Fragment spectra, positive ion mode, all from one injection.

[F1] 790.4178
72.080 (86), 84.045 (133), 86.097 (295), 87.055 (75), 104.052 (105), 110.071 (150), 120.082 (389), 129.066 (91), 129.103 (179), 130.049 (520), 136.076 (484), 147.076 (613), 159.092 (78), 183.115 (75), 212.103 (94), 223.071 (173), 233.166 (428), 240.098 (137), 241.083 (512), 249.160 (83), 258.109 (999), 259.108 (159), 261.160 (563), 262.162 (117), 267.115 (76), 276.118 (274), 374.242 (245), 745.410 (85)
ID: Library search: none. Formula: undetermined. Fragments with one fitting formula: 147.076 C5H11N2O3+, 120.082 C8H10N+, 87.055 C3H7N2O+, 86.097 C5H12N+, 84.045 C4H6NO+, 72.080 C4H10N+. Often a marker: 120.082 (phenylalanine immonium), 86.097 (leucine or isoleucine immonium); isomers are possible. tR 5.1 min.

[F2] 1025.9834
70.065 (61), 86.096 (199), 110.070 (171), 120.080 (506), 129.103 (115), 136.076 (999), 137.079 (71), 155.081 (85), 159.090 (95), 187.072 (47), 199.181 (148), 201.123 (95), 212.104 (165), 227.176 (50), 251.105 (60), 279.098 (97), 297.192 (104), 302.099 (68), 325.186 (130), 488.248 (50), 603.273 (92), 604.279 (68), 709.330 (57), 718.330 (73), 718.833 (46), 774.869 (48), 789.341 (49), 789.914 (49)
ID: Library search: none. Formula: undetermined. Fragments with one fitting formula: 120.080 C8H10N+, 86.096 C5H12N+, 70.065 C4H8N+. Often a marker: 120.080 (phenylalanine immonium), 86.096 (leucine or isoleucine immonium); isomers are possible. tR 4.7 min.

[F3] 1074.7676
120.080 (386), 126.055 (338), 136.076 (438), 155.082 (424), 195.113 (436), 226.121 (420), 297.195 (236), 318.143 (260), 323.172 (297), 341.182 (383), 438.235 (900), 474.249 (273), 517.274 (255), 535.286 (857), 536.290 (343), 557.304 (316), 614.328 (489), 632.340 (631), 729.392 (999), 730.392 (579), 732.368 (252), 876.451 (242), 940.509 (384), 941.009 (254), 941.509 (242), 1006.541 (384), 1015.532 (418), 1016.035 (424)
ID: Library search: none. Formula: undetermined. Fragments with one fitting formula: 120.080 C8H10N+. Often a marker: 120.080 (phenylalanine immonium); isomers are possible. tR 4.5 min.

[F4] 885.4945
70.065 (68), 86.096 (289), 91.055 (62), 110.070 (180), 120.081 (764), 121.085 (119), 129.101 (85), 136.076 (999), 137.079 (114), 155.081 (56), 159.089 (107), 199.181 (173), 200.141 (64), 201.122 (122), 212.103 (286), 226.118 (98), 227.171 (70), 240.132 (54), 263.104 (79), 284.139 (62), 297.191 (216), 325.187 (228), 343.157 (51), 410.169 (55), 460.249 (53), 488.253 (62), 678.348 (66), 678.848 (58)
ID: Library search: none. Formula: undetermined. Fragments with one fitting formula: 120.081 C8H10N+, 91.055 C7H7+, 86.096 C5H12N+, 70.065 C4H8N+. Often a marker: 120.081 (phenylalanine immonium), 86.096 (leucine or isoleucine immonium); isomers are possible. tR 4.7 min.

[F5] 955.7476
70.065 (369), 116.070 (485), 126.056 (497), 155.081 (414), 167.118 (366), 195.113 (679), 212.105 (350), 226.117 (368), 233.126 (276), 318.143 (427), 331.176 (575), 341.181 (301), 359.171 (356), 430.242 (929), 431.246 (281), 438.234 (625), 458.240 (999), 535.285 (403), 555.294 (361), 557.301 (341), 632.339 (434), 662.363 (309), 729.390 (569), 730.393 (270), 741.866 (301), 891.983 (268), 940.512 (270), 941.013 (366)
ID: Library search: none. Formula: undetermined. Fragments with one fitting formula: 116.070 C5H10NO2+, 70.065 C4H8N+. Often a marker: 70.065 (proline immonium); isomers are possible. tR 4.3 min.

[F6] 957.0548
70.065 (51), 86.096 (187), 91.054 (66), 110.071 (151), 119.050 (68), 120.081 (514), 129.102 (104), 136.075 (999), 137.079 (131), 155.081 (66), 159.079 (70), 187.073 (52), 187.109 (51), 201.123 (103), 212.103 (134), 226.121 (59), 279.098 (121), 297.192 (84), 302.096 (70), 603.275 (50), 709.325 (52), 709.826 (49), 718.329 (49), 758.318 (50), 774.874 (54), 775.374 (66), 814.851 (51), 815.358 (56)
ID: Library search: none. Formula: undetermined. Fragments with one fitting formula: 120.081 C8H10N+, 91.054 C7H7+, 86.096 C5H12N+, 70.065 C4H8N+. Often a marker: 120.081 (phenylalanine immonium), 86.096 (leucine or isoleucine immonium); isomers are possible. tR 4.6 min.

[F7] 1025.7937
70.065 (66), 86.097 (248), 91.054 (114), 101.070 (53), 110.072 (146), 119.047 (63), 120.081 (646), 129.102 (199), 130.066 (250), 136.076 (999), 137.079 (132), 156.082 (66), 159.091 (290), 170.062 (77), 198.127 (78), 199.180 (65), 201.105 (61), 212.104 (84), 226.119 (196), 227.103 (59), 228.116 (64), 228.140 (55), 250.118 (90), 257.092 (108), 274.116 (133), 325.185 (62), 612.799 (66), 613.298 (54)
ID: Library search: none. Formula: undetermined. Fragments with one fitting formula: 156.082 C11H10N+, 130.066 C9H8N+, 120.081 C8H10N+, 101.070 C4H9N2O+, 91.054 C7H7+, 86.097 C5H12N+, 70.065 C4H8N+. Often a marker: 130.066 (indole methylene), 120.081 (phenylalanine immonium), 86.097 (leucine or isoleucine immonium); isomers are possible. tR 5.5 min.

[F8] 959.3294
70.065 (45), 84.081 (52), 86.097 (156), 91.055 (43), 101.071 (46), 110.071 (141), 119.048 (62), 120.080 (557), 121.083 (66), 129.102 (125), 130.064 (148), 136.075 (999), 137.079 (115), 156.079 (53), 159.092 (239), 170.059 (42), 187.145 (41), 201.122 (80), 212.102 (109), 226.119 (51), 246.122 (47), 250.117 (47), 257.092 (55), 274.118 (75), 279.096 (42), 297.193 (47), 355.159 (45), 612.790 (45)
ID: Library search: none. Formula: undetermined. Fragments with one fitting formula: 159.092 C10H11N2+, 120.080 C8H10N+, 86.097 C5H12N+, 84.081 C5H10N+. Often a marker: 159.092 (tryptophan immonium), 120.080 (phenylalanine immonium), 86.097 (leucine or isoleucine immonium); isomers are possible. tR 4.8 min.

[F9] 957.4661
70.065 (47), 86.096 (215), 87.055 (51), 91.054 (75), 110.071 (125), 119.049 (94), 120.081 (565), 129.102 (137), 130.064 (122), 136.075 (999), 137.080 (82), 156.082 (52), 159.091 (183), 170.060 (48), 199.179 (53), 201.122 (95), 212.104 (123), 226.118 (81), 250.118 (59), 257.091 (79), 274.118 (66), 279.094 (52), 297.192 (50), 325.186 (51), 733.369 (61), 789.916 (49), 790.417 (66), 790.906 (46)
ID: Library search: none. Formula: undetermined. Fragments with one fitting formula: 156.082 C11H10N+, 120.081 C8H10N+, 91.054 C7H7+, 87.055 C3H7N2O+, 86.096 C5H12N+. Often a marker: 120.081 (phenylalanine immonium), 86.096 (leucine or isoleucine immonium); isomers are possible. tR 4.8 min.

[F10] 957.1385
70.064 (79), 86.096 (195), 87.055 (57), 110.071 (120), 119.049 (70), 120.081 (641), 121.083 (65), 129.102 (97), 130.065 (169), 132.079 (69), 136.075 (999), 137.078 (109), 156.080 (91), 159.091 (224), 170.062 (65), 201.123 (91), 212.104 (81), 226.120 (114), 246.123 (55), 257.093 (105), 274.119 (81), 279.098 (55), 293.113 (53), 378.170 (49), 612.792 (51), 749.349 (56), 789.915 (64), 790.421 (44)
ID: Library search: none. Formula: undetermined. Fragments with one fitting formula: 159.091 C10H11N2+, 156.080 C11H10N+, 130.065 C9H8N+, 120.081 C8H10N+, 87.055 C3H7N2O+, 86.096 C5H12N+, 70.064 C4H8N+. Often a marker: 159.091 (tryptophan immonium), 130.065 (indole methylene), 120.081 (phenylalanine immonium); isomers are possible. tR 5.0 min.

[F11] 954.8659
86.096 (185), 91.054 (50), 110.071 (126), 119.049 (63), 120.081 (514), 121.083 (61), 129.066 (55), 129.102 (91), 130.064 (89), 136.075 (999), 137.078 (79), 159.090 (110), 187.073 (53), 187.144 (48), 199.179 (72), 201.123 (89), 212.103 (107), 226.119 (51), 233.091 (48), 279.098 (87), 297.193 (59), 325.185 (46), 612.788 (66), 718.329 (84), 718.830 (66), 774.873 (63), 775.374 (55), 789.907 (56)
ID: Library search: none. Formula: undetermined. Fragments with one fitting formula: 120.081 C8H10N+, 86.096 C5H12N+. Often a marker: 120.081 (phenylalanine immonium), 86.096 (leucine or isoleucine immonium); isomers are possible. tR 4.8 min.

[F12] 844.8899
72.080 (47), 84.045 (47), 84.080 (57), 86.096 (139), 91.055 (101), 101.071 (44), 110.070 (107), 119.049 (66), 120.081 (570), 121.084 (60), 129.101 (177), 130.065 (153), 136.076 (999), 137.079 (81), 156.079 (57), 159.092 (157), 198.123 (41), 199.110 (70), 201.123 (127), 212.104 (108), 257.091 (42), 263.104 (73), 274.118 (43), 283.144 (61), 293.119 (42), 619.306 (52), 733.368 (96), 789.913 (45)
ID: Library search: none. Formula: undetermined. Fragments with one fitting formula: 159.092 C10H11N2+, 130.065 C9H8N+, 120.081 C8H10N+, 91.055 C7H7+, 86.096 C5H12N+, 84.080 C5H10N+. Often a marker: 159.092 (tryptophan immonium), 130.065 (indole methylene), 120.081 (phenylalanine immonium); isomers are possible. tR 5.2 min.

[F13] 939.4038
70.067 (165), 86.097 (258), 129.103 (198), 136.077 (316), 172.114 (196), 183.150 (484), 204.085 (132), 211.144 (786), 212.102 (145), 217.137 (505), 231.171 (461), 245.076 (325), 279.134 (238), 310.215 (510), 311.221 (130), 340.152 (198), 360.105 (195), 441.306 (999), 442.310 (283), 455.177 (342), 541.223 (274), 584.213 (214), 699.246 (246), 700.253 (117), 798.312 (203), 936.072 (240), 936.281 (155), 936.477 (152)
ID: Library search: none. Formula: undetermined. Fragments with one fitting formula: 136.077 C8H10NO+, 129.103 C6H13N2O+, 86.097 C5H12N+. Often a marker: 136.077 (tyrosine immonium), 86.097 (leucine or isoleucine immonium); isomers are possible. tR 4.3 min.

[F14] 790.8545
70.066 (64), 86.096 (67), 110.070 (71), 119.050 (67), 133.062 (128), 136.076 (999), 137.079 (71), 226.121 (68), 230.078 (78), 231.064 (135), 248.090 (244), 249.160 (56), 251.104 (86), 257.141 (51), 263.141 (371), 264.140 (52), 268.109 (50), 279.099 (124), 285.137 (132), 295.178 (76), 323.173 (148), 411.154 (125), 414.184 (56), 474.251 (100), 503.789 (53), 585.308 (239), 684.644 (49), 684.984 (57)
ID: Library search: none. Formula: undetermined. Fragments with one fitting formula: 136.076 C8H10NO+, 86.096 C5H12N+, 70.066 C4H8N+. Often a marker: 136.076 (tyrosine immonium); isomers are possible. tR 3.9 min.

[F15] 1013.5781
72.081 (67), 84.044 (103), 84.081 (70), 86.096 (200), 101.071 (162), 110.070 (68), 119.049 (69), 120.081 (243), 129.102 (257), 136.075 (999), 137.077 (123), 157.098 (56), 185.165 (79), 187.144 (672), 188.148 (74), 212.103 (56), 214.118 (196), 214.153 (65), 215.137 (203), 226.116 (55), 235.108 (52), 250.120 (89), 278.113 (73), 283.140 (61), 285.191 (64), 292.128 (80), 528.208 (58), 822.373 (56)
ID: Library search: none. Formula: undetermined. Fragments with one fitting formula: 120.081 C8H10N+, 101.071 C4H9N2O+, 86.096 C5H12N+, 84.081 C5H10N+, 84.044 C4H6NO+, 72.081 C4H10N+. Often a marker: 120.081 (phenylalanine immonium), 86.096 (leucine or isoleucine immonium); isomers are possible. tR 4.8 min.

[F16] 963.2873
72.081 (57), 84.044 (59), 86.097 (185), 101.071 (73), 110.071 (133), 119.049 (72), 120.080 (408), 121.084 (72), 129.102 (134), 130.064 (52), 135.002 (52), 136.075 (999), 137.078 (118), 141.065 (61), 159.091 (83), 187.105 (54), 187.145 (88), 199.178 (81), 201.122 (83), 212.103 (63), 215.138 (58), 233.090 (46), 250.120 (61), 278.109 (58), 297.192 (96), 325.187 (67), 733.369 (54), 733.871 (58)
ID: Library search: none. Formula: undetermined. Fragments with one fitting formula: 159.091 C10H11N2+, 101.071 C4H9N2O+, 86.097 C5H12N+, 84.044 C4H6NO+, 72.081 C4H10N+. Often a marker: 86.097 (leucine or isoleucine immonium); isomers are possible. tR 4.8 min.

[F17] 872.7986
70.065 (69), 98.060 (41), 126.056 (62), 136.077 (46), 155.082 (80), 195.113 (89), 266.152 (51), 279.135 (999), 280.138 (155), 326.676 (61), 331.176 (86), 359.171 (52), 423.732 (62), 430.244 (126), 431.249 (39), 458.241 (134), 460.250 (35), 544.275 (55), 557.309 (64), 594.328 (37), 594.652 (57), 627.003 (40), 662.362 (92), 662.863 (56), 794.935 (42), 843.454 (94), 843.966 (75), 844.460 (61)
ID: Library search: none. Formula: undetermined. Fragments with one fitting formula: 126.056 C6H8NO2+, 70.065 C4H8N+. tR 4.0 min.

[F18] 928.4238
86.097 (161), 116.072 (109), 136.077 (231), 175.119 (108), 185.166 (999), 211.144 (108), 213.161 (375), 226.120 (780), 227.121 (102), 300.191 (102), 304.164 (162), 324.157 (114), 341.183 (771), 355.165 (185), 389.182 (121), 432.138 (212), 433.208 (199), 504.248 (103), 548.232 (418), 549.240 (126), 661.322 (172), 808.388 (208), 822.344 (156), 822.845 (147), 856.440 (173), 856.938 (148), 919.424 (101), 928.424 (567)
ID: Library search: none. Formula: undetermined. Fragments with one fitting formula: 136.077 C8H10NO+, 116.072 C5H10NO2+, 86.097 C5H12N+. Often a marker: 136.077 (tyrosine immonium), 86.097 (leucine or isoleucine immonium); isomers are possible. tR 3.8 min.

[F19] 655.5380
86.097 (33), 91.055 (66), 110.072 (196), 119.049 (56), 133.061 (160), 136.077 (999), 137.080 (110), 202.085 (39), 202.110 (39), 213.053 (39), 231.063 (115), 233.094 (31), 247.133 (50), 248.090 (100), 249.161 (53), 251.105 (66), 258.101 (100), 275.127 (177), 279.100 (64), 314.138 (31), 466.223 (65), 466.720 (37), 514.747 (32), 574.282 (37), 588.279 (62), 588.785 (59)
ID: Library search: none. Formula: undetermined. Fragments with one fitting formula: 136.077 C8H10NO+, 91.055 C7H7+. Often a marker: 136.077 (tyrosine immonium); isomers are possible. tR 3.7 min.

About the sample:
Species: Homo sapiens
Acquired on: maXis
Study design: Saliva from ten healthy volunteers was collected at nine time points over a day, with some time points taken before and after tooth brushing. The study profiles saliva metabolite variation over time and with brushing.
Extract: methanol
Method: Vials
Time: time point 5
Material: saliva
Project: SEED - Saliva Metabolomics
Keywords: SEED, Saliva
Accession: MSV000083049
